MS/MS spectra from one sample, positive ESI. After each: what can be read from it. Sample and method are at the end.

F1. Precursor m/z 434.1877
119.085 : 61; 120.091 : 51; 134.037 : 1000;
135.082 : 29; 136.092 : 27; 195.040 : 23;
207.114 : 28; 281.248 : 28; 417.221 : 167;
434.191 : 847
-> Candidate ion formulas, none certain: C25H28N3O2S+ (70% of fragment height). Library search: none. Elutes at 1.6 min.

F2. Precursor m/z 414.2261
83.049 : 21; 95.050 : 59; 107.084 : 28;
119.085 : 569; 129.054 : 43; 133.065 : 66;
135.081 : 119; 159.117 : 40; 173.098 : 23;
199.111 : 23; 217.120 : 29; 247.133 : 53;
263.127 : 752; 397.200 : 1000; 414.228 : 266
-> Ion C24H32NO5+, likely [M+NH4]+ of C24H28O5; structure open. Estimated probability 0.87. Elutes at 1.1 min.
Peak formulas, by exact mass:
  m/z 95.050 C6H7O+
  m/z 119.085 C9H11+
  m/z 129.054 C6H9O3+
  m/z 133.065 C9H9O+
  m/z 135.081 C9H11O+
  m/z 247.133 C15H19O3+
  m/z 263.127 C15H19O4+
  m/z 397.200 C24H29O5+ (NH3 lost)
  m/z 414.228 C24H32NO5+ precursor

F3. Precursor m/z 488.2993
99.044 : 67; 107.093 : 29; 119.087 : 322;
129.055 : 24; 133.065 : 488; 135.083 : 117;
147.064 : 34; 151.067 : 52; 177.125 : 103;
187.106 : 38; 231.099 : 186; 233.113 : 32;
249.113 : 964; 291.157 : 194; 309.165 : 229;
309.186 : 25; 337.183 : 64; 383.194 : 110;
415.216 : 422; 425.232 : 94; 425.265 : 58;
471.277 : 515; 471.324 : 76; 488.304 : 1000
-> Losses from the precursor: NH3 to 471.277. By mass alone: 119.087 C9H11+. No formula scored well. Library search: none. Elutes at 1.4 min.

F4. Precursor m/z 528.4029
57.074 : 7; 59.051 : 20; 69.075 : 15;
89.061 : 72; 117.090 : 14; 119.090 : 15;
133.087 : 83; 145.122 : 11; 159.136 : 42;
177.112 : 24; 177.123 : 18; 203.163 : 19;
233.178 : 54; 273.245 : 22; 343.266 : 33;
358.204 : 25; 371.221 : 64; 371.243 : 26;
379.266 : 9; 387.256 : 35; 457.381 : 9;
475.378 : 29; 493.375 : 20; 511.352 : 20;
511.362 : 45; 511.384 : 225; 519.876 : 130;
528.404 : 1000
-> Best ion formula, uncertain: C33H54NO4+. Estimated probability 0.52. Elutes at 1.2 min.
Peak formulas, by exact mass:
  m/z 59.051 C3H7O+
  m/z 117.090 C6H13O2+
  m/z 145.122 C8H17O2+
  m/z 343.266 C23H35O2+
  m/z 358.204 C21H28NO4+
  m/z 371.221 C23H31O4+
  m/z 387.256 C24H35O4+
  m/z 475.378 C30H51O4+ (C3H3N lost)
  m/z 528.404 C33H54NO4+ precursor

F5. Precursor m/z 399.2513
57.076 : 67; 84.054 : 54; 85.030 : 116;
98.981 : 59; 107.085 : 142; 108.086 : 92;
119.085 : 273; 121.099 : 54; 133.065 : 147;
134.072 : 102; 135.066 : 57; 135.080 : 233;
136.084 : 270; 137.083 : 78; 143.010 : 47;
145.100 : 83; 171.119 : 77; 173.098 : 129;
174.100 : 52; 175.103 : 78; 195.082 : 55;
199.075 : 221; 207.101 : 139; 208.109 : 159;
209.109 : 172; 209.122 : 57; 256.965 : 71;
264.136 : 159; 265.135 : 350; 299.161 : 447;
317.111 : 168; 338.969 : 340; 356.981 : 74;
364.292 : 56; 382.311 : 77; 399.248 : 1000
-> Ion formula C18H40O7P+; adduct and structure open. This scan alone may not settle the call. Elutes at 1.3 min.

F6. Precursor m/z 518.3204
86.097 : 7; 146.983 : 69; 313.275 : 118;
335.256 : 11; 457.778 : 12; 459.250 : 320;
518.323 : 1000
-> A weak lead: LPC 16:0, C24H50NO7P, [M+Na]+. Estimated probability 0.63. Elutes at 1.6 min.
Peak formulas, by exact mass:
  m/z 146.983 C2H5NaO4P+
  m/z 313.275 C19H37O3+
  m/z 459.250 C21H41NaO7P+ (C3H9N lost)
  m/z 518.323 C24H50NNaO7P+ precursor

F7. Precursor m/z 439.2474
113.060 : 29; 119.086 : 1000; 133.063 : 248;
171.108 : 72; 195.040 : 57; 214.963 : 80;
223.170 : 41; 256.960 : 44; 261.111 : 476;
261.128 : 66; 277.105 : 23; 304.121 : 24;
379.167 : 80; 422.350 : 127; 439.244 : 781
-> Best ion formula, uncertain: C27H35O5+. Estimated probability 0.57. Elutes at 1.0 min.
Peak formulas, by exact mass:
  m/z 119.086 C9H11+
  m/z 223.170 C14H23O2+
  m/z 261.111 C15H17O4+
  m/z 261.128 C19H17O+
  m/z 439.244 C27H35O5+ precursor

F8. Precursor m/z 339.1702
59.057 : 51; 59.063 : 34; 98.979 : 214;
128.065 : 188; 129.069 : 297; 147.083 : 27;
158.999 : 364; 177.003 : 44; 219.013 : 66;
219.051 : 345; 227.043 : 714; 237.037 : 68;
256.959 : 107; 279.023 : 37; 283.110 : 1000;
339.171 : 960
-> Best ion formula, uncertain: C20H23N2O3+. Elutes at 1.1 min.

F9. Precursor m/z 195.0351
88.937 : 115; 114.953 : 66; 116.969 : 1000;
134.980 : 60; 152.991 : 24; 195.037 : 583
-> Likely inorganic or metal-containing ion. Estimated probability 0.80. Elutes at 1.4 min.

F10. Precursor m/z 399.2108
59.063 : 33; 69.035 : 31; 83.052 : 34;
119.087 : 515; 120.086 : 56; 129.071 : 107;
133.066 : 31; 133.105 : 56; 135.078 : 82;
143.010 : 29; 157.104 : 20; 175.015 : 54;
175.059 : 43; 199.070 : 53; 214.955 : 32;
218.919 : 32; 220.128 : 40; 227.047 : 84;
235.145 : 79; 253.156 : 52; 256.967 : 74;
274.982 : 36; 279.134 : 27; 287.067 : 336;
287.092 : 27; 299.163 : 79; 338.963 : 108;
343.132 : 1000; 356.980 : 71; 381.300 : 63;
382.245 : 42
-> By mass alone: 129.071 C10H9+, 119.087 C9H11+. No formula scored well. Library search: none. Elutes at 1.1 min.

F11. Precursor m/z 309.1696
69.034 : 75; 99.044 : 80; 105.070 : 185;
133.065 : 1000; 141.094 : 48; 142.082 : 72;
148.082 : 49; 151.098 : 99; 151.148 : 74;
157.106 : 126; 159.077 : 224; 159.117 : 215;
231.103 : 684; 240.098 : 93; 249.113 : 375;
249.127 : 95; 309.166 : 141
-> Ion C17H25O5+, likely [M+H]+ of C17H24O5; structure open. Estimated probability 0.83. Elutes at 1.3 min.
Peak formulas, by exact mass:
  m/z 69.034 C4H5O+
  m/z 99.044 C5H7O2+
  m/z 105.070 C8H9+
  m/z 133.065 C9H9O+
  m/z 151.148 C11H19+
  m/z 159.117 C12H15+
  m/z 231.103 C14H15O3+ (C3H10O2 lost)
  m/z 249.113 C14H17O4+ (C3H8O lost)

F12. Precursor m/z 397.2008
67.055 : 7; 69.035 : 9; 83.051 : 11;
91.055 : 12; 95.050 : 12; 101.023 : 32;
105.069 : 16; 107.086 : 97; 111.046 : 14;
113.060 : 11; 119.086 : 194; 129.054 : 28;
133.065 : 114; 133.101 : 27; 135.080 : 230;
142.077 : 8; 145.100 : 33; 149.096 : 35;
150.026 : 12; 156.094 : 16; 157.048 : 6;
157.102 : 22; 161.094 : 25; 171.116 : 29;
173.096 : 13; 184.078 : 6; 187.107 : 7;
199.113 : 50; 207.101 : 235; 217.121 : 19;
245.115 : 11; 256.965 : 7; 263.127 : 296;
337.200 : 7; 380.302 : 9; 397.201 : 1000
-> Best ion formula, uncertain: C24H29O5+. Estimated probability 0.58. Elutes at 1.1 min.
Peak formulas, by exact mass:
  m/z 91.055 C7H7+
  m/z 95.050 C6H7O+
  m/z 101.023 C4H5O3+
  m/z 105.069 C8H9+
  m/z 107.086 C8H11+
  m/z 119.086 C9H11+
  m/z 129.054 C6H9O3+
  m/z 133.065 C9H9O+
  m/z 133.101 C10H13+
  m/z 135.080 C9H11O+
  m/z 149.096 C10H13O+
  m/z 157.102 C12H13+
  m/z 171.116 C13H15+
  m/z 173.096 C12H13O+
  m/z 199.113 C14H15O+
  m/z 207.101 C12H15O3+
  m/z 217.121 C14H17O2+
  m/z 263.127 C15H19O4+
  m/z 397.201 C24H29O5+ precursor
Possible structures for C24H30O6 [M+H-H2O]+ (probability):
  Dimethyldibenzylidene sorbitol, Cc1ccc(C2OC3COC(c4ccc(C)c(C)c4)OC3C(C(O)CO)O2)cc1C: 0.10
  Cc1cc(C)cc(C2OC3COC(c4cc(C)cc(C)c4)OC3C(C(O)CO)O2)c1: 0.03
  none of these: 0.87

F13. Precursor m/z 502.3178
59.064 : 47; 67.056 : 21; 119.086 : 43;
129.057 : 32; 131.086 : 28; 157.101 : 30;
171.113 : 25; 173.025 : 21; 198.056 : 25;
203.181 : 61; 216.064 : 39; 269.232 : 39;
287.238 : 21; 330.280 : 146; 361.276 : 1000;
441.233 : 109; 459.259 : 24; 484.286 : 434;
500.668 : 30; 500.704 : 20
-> Candidate ion formulas, none certain: C26H48NO6S+ (74% of fragment height). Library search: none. Elutes at 1.4 min.

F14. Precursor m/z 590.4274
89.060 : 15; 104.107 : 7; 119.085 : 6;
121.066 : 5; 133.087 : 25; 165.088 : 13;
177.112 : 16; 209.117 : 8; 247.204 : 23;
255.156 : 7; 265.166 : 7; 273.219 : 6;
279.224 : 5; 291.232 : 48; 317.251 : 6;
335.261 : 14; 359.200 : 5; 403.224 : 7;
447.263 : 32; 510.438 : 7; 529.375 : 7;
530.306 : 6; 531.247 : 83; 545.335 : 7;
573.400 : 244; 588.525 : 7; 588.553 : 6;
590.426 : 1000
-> [M+NH4]+ of C31H56O9; a weak lead is CCCCCCCCCc1ccc(OCCOCCOCCOCCOCCOCCOCCOCCO)cc1 or something close to it. Likely class: Phenol ethers. Estimated probability 0.52. Elutes at 1.5 min.
Peak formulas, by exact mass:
  m/z 247.204 C17H27O+
  m/z 291.232 C19H31O2+
  m/z 573.400 C31H57O9+ (NH3 lost)
  m/z 590.426 C31H60NO9+ precursor
Possible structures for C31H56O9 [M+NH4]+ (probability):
  CCCCCCCCCc1ccc(OCCOCCOCCOCCOCCOCCOCCOCCO)cc1: 0.43
  CCCCCCC(C)(C)c1ccc(OCCOCCOCCOCCOCCOCCOCCOCCO)cc1: 0.11
  CCCCC(CCCC)c1ccc(OCCOCCOCCOCCOCCOCCOCCOCCO)cc1: 0.04
  CCC(C)CCC(CC)c1ccc(OCCOCCOCCOCCOCCOCCOCCOCCO)cc1: 0.04
  none of these: 0.38

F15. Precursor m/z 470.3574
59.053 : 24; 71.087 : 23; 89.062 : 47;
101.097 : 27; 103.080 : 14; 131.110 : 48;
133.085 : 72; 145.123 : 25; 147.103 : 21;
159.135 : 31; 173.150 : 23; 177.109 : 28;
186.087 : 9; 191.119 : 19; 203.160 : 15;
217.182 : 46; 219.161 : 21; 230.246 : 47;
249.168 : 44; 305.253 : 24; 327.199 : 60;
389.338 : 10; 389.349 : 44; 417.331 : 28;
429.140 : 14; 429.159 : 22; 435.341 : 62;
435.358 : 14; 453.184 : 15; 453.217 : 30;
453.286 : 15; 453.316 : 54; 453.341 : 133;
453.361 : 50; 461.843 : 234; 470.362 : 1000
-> By mass alone: 101.097 C6H13O+, 71.087 C5H11+. No formula scored well. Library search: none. Elutes at 1.0 min.

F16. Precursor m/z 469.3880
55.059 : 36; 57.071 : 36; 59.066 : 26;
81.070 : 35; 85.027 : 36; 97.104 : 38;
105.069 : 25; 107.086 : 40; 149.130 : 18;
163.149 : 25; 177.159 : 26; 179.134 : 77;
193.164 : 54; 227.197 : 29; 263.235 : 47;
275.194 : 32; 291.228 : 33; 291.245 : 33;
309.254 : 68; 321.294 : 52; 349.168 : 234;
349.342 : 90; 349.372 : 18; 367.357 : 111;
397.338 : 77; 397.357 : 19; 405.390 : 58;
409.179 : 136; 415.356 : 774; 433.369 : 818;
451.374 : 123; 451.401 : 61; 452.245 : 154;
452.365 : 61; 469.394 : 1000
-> Losses from the precursor: 2 H2O to 433.369, 3 H2O to 415.356. No formula scored well. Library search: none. Elutes at 1.6 min.

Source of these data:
Sample origin: Homo sapiens
Time: baseline
Treatment: before aromatase inhibitor therapy
Clinical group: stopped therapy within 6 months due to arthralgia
Material: serum
Method: positive mode
Project: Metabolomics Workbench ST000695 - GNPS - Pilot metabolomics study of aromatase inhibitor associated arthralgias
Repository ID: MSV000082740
